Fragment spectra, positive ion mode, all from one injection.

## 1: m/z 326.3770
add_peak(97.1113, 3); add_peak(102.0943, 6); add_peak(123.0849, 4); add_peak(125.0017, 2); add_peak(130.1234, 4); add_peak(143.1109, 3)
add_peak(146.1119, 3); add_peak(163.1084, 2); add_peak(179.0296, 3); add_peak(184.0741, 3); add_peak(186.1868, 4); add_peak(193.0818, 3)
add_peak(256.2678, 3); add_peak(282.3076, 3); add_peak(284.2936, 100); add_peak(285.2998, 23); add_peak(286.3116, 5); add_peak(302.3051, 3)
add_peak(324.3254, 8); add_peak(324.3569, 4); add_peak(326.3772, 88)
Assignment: Composition C22H48N+; not identified further. A better scan would help confirm this. It comes off at 8.3 min.

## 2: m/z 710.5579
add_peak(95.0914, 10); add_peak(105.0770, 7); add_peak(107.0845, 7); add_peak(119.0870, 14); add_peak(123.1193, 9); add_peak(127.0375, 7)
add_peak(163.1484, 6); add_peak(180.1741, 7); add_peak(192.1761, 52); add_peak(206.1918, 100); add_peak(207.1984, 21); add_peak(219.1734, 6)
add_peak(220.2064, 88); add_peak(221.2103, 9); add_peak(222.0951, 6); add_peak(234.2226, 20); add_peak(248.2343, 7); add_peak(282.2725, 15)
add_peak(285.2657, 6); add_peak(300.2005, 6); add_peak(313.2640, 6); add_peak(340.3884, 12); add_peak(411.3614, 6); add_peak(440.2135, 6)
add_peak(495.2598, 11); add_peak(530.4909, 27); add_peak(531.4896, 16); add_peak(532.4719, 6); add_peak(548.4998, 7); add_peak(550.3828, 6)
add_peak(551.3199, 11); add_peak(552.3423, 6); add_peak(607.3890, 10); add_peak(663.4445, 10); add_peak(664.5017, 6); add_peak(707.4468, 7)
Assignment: Tentatively the lipid HexCer 35:3;O2 (C41H75NO8, [M+H]+). A better scan would help confirm this. Confidence 0.69. It comes off at 9.0 min.
Peak assignments: 234.2226 C16H28N+ | 220.2064 C15H26N+ | 206.1918 C14H24N+ | 192.1761 C13H22N+ | 163.1484 C12H19+ | 119.0870 C9H11+

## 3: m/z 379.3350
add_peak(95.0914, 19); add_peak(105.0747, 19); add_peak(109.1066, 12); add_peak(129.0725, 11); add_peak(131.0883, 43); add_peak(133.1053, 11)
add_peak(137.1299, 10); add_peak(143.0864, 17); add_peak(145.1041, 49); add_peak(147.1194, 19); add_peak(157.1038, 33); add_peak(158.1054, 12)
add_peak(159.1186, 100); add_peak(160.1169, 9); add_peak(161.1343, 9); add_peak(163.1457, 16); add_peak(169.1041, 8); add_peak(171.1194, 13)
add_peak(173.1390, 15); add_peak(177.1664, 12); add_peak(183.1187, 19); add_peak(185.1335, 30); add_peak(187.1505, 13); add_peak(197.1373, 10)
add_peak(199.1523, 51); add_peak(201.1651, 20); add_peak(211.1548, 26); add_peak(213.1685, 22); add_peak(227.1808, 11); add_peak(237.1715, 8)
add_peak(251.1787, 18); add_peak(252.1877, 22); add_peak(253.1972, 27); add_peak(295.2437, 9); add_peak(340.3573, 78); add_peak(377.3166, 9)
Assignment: Ion formula probably C28H43+. This spectrum alone may not be enough to confirm it. Some main peaks are unassigned, so the spectrum may be mixed. It comes off at 8.9 min.

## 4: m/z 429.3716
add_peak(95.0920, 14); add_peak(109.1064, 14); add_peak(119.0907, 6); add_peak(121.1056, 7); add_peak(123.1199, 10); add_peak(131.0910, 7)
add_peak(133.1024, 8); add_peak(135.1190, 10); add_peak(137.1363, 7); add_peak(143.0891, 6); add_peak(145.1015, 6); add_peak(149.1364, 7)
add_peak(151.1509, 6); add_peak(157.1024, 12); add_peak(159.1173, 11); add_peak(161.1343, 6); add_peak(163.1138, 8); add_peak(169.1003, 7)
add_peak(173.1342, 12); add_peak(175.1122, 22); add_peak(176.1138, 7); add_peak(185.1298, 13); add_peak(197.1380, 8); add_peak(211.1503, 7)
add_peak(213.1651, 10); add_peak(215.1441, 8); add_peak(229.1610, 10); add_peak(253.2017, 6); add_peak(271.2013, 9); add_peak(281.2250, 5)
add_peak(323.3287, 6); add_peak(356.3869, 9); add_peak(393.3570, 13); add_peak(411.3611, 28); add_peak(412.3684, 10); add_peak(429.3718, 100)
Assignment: Composition C29H49O2+; not identified further. A better scan would help confirm this. It comes off at 8.6 min.

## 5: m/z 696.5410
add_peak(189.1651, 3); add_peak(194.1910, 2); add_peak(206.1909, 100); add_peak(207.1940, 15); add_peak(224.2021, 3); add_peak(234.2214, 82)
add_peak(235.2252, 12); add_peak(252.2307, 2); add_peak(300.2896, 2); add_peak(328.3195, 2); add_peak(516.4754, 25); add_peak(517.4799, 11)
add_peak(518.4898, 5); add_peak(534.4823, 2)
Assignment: Tentatively the lipid HexCer 34:3;O2 (C40H73NO8, [M+H]+). Confidence 0.60. It comes off at 8.7 min.
Peak assignments: 234.2214 C16H28N+ | 206.1909 C14H24N+

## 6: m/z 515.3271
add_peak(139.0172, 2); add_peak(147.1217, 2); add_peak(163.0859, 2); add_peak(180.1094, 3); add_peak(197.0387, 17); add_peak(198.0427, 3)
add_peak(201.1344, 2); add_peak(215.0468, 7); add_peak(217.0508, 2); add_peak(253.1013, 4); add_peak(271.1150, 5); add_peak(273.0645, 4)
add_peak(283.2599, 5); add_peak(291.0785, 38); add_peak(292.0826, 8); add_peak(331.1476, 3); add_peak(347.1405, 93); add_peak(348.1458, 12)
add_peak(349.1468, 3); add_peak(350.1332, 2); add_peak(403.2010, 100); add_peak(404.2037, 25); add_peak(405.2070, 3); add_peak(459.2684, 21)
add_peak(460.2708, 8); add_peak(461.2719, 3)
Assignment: Likely formula C31H47O4P ([M+H]+, ion C31H48O4P+). Confidence 0.88. It comes off at 8.3 min.
Possible structures for C31H47O4P [M+H]+ (probability): 0.06 CC(=O)CP(=O)(Oc1ccc(C(C)(C)C)cc1C(C)(C)C)Oc1ccc(C(C)(C)C)cc1C(C)(C)C (in silico) | 0.06 CC(C)(C)c1cc2c(c(C(C)(C)C)c1)OP(=O)(O)Oc1c(cc(C(C)(C)C)cc1C(C)(C)C)CCC2 | 0.88 other
Peak assignments: 459.2684 C27H40O4P+ | 347.1405 C19H24O4P+ | 291.0785 C15H16O4P+ | 271.1150 C20H15O+ | 215.0468 C9H12O4P+

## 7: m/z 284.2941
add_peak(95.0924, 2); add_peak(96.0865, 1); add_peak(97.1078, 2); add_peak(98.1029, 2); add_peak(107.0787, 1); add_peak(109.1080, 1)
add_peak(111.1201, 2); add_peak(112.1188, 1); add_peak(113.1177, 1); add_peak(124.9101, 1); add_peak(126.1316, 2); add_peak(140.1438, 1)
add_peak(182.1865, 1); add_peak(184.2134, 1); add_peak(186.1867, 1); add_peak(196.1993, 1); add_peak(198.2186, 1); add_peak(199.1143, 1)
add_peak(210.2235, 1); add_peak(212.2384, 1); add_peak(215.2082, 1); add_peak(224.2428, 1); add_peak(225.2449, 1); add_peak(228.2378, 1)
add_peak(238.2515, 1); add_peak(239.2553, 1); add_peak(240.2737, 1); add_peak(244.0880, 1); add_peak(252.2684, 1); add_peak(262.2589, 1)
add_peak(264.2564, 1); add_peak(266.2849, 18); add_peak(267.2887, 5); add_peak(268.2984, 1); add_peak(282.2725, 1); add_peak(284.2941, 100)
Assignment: Likely formula C18H37NO ([M+H]+, ion C18H38NO+). A better scan would help confirm this. Confidence 0.83. It comes off at 8.4 min.
Peak assignments: 284.2941 precursor | 266.2849 C18H36N+ | 252.2684 C17H34N+ | 210.2235 C14H28N+ | 186.1867 C11H24NO+ | 140.1438 C9H18N+

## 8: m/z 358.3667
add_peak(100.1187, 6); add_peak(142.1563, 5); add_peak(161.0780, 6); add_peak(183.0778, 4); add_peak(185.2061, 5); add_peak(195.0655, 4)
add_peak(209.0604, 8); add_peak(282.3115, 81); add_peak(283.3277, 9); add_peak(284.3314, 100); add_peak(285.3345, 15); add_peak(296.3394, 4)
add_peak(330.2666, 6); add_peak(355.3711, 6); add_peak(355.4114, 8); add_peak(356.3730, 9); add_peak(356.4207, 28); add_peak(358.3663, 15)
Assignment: Composition C22H48NO2+; not identified further. A better scan would help confirm this. Some main peaks are unassigned, so the spectrum may be mixed. It comes off at 9.1 min.

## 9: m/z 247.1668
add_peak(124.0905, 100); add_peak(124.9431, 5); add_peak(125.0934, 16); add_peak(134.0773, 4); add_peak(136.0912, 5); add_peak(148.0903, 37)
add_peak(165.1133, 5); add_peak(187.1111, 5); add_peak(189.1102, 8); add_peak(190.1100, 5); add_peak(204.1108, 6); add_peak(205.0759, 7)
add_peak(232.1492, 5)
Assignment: Composition C12H19N6+; not identified further. A better scan would help confirm this. Some main peaks are unassigned, so the spectrum may be mixed. It comes off at 8.6 min.

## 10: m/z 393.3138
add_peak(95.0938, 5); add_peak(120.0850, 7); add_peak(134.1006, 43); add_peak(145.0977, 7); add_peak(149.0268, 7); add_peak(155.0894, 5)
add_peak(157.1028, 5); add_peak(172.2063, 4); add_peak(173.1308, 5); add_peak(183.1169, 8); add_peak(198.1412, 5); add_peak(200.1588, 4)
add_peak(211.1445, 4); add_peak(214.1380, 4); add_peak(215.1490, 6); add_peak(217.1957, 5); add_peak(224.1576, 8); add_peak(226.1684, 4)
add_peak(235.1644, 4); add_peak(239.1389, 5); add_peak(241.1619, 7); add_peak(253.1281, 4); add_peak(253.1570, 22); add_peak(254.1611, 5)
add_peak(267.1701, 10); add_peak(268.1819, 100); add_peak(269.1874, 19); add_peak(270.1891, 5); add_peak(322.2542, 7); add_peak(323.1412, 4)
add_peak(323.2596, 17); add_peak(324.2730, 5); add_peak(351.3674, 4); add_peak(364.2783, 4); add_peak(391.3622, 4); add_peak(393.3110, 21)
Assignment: Ion formula probably C28H41O+. It comes off at 9.0 min.

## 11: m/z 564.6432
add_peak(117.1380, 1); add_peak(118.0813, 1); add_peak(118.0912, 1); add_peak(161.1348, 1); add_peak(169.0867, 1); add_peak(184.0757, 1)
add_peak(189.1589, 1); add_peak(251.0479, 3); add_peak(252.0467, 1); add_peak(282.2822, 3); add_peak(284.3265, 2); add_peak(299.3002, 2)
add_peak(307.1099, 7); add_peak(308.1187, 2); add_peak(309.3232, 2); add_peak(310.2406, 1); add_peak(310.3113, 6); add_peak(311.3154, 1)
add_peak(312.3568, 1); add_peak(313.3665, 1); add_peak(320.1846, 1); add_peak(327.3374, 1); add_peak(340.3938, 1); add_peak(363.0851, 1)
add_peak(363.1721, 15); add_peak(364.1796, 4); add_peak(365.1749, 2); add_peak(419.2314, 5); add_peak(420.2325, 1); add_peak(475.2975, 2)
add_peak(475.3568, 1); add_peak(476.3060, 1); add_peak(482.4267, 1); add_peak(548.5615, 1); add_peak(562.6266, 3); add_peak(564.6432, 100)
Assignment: Ion formula probably C39H82N+. A better scan would help confirm this. It comes off at 8.9 min.

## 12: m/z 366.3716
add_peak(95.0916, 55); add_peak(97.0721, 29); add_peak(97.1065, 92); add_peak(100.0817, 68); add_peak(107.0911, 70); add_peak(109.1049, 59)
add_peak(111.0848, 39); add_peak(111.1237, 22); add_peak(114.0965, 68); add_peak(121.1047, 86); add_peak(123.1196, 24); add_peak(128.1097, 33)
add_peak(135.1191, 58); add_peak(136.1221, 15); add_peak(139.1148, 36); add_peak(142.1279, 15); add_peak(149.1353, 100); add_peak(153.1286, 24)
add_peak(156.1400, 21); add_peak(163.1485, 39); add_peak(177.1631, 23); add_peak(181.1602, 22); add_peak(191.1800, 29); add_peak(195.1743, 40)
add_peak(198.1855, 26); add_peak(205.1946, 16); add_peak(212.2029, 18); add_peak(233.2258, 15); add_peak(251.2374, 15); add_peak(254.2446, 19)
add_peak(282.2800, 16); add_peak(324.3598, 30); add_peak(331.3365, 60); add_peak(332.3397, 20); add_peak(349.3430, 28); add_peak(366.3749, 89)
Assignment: Ion formula probably C24H48NO+. A better scan would help confirm this. Some main peaks are unassigned, so the spectrum may be mixed. It comes off at 8.9 min.

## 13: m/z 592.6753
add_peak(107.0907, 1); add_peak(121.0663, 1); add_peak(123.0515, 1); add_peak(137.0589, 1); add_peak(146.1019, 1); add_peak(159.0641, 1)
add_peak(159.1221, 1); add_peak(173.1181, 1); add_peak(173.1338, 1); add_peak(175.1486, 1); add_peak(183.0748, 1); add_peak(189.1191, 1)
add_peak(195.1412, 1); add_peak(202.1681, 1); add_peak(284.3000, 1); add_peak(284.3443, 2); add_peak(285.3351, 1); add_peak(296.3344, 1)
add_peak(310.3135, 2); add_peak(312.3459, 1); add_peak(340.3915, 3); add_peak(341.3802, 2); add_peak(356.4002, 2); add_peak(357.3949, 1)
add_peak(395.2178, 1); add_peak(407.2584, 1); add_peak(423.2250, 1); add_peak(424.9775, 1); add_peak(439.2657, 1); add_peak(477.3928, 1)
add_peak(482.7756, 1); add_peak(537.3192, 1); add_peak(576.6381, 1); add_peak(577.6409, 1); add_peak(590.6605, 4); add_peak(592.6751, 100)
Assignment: Composition C41H86N+; not identified further. A better scan would help confirm this. It comes off at 8.3 min.

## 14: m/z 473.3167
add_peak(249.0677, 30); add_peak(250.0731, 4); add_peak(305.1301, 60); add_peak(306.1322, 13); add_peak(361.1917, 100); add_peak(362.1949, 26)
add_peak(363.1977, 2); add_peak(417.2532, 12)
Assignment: Ranked ion formulas (unconfirmed): C31H41N2O2+ 0.13. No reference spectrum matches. It comes off at 8.4 min.

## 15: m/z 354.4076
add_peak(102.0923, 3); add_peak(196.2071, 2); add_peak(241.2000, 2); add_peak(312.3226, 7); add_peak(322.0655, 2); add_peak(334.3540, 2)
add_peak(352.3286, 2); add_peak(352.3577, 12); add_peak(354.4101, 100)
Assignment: Ion formula probably C24H52N+. A better scan would help confirm this. It comes off at 9.0 min.

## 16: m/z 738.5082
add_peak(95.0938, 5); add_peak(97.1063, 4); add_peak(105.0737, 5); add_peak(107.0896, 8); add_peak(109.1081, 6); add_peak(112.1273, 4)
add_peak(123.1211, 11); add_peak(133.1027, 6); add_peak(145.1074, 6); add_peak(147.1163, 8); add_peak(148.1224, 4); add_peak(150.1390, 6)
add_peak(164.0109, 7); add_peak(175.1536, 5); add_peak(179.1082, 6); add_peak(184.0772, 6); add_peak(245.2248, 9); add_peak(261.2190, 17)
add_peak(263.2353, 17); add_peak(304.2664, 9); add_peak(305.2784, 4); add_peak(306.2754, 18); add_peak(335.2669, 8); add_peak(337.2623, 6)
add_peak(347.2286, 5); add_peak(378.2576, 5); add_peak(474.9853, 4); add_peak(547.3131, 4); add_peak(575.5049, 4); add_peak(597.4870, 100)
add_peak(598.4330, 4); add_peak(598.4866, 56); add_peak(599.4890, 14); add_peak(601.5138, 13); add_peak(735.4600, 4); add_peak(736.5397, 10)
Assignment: Composition C41H73NO8P+; not identified further. It comes off at 8.8 min.

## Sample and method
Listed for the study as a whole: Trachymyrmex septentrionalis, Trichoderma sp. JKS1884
Mass spectrometer: maXis
Sample: material: ants; extract: dichloromethane:methanol 2:1; time: day 2; treatment: untreated (dry)
Project: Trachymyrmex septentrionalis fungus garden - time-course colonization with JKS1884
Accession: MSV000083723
